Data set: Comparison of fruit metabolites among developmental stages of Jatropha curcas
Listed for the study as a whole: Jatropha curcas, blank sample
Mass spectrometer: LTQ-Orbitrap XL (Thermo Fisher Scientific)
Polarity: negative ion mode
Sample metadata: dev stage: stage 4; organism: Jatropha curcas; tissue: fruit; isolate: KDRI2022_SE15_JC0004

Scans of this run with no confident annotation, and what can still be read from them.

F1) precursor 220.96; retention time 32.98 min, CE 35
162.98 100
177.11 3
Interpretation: Reads as inorganic or metal-containing ion. Confidence 0.80.

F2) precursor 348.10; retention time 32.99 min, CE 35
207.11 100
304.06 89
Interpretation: Tentatively Ampicillin, CC1(C)SC2C(NC(=O)C(N)c3ccccc3)C(=O)N2C1C(=O)O or a related isomer (C16H19N3O4S, [M-H]-). This scan alone may not settle the call. Confidence 0.54.
Ranked candidates for C16H19N3O4S [M-H]-: Ampicillin, CC1(C)SC2C(NC(=O)C(N)c3ccccc3)C(=O)N2C1C(=O)O (0.54) | Penicillin T, CC1(C)SC2C(NC(=O)Cc3ccc(N)cc3)C(=O)N2C1C(=O)O (0.04) | something else (0.42)

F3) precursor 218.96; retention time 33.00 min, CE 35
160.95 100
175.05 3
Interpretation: Tentatively 2,4-Dichlorophenoxyacetic acid, O=C(O)COc1ccc(Cl)cc1Cl (C8H6Cl2O3, [M-H]-).

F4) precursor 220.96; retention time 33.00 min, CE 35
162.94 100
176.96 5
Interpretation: Best ion formula, uncertain: C8H5Cl2O3-. What was isolated is the M+2 isotope of that ion.

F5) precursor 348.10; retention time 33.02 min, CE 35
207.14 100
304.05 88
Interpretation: Best ion formula, uncertain: C16H18N3O4S-. This scan alone may not settle the call.

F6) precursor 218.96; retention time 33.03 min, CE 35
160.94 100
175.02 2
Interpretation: Best ion formula, uncertain: C8H5Cl2O3-. This scan alone may not settle the call.

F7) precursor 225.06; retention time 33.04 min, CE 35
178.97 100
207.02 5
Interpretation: Best ion formula, uncertain: C7H13O8-. This scan alone may not settle the call.

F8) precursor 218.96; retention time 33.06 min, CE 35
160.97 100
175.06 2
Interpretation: Composition C8H5Cl2O3-; not identified further. This scan alone may not settle the call.
